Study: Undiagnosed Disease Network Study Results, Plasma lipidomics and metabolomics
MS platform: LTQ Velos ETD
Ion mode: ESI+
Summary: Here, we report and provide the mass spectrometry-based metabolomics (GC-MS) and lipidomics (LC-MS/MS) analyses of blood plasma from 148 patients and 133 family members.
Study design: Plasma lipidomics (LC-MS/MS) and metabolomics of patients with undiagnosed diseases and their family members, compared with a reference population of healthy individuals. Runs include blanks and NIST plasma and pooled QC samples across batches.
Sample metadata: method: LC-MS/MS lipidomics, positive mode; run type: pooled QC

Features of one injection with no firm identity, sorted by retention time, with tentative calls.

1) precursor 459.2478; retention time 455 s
146.9818 | 25 [C2H5NaO4P+]; 176.9924 | 1; 313.2739 | 20 [C19H37O3+ (C2H4NaO4P lost)];
335.2548 | 1; 415.2220 | 3 [C19H37NaO6P+ (C2H4O lost)]; 459.2484 | 100 [C21H41NaO7P+ (precursor)]
Call: Tentatively C=COP(=O)(O)OCC(O)COC(=O)CCCCCCCCCCCCCCC or a related isomer (C21H41O7P, [M+Na]+). Likely class: Glycerophospholipids. (p = 0.51).
Candidates for C21H41O7P [M+Na]+, with the chance of each: 25% C=COP(=O)(O)OCC(O)COC(=O)CCCCCCCCCCCCCCC; 10% CCCCCCCCCCCCCCCC(=O)OCC(O)COP1(=O)OCCO1 (in silico); 65% none of these

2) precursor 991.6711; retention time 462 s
478.3665 | 16; 496.3616 | 100 [C28H50NO6+]; 510.4605 | 8;
599.4810 | 50 [C35H68O5P+]
Call: Ion formula C48H101N2O14P2+; adduct and structure open. This scan alone may not settle the call. (p = 0.96)

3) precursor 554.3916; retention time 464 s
95.0586 | 5; 104.1069 | 100 [C5H14NO+]; 105.1100 | 17;
125.0000 | 12 [C2H6O4P+]; 146.9820 | 7; 163.0157 | 30 [C5H8O4P+];
181.0262 | 11 [C5H10O5P+]; 184.0733 | 64 [C5H15NO4P+]; 197.0964 | 5 [C14H13O+];
212.1200 | 5; 235.0984 | 5; 250.0025 | 5;
255.2321 | 46 [C16H31O2+]; 272.1317 | 5; 278.1212 | 6;
281.9989 | 7; 399.7007 | 6; 486.9334 | 6;
494.3142 | 49; 495.2681 | 43; 495.3276 | 79;
518.6580 | 5; 521.8752 | 5; 529.3973 | 8;
530.3912 | 5
Call: Tentative composition C26H57N3O7P+. This scan alone may not settle the call. (p = 0.69)

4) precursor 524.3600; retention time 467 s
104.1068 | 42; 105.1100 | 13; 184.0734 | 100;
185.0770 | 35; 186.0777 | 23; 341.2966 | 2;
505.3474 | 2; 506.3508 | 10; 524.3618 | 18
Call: Tentative composition C26H53NO7P+. The selected precursor is its M+2 isotope peak. (p = 0.81)

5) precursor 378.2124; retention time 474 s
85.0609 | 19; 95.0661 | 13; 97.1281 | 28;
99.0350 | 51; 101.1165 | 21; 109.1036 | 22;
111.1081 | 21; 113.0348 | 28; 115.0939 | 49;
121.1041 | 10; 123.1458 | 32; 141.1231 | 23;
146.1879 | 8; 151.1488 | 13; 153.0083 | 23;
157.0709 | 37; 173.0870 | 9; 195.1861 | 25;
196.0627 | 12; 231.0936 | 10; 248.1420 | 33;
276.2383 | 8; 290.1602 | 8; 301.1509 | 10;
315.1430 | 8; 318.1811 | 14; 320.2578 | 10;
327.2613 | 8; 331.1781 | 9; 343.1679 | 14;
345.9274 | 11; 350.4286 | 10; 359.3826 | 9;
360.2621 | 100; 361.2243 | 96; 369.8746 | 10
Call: Small ions: 151.1488 C11H19+, 113.0348 C4H5N2O2+. No confident formula. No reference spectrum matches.

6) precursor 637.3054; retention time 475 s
147.1174 | 3; 239.0477 | 3; 337.0247 | 13;
393.0876 | 27 [C15H23O8P2+]; 394.0908 | 6; 469.1192 | 7 [C21H27O8P2+ (C12H24 lost)];
470.1224 | 2; 525.1818 | 49 [C25H35O8P2+ (C8H16 lost)]; 526.1851 | 20;
581.2440 | 100 [C29H43O8P2+ (C4H8 lost)]; 582.2474 | 50; 583.2495 | 4;
637.3075 | 13 [C33H51O8P2+ (precursor)]
Call: Tentative composition C33H51O8P2+. (p = 0.58).
Candidates for C33H50O8P2 [M+H]+, with the chance of each: 47% CC(C)(C)c1ccc(OP2(=O)OCC3(CO2)COP(=O)(Oc2ccc(C(C)(C)C)cc2C(C)(C)C)OC3)c(C(C)(C)C)c1; 53% none of these

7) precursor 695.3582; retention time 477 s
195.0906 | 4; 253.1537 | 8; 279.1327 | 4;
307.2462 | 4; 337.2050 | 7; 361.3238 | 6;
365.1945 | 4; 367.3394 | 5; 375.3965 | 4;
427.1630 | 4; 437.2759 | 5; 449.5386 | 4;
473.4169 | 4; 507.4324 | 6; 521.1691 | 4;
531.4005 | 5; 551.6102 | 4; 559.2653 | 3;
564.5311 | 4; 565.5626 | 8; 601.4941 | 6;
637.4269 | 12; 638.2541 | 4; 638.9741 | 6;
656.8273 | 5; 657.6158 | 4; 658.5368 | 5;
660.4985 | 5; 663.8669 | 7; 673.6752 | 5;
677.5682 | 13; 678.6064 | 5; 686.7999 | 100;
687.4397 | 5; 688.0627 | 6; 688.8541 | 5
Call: Tentative composition C35H57N2O8P2+. Another ion of the same compound would help confirm this. Some main peaks are unassigned, so the spectrum may be mixed.

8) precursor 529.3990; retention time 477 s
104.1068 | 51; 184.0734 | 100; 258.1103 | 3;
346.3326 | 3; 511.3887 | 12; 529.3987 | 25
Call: Mass differences fit H2O to 511.3887. Formula candidates: C32H53N2O4+ (93% of fragment height); C25H58N2O7P+ (100% of fragment height). Top candidate: [M+H]+ of C32H52N2O4. Assuming C32H53N2O4+: fragment formulas: 511.3887 C32H51N2O3+, 104.1068 C5H14NO+. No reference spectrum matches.
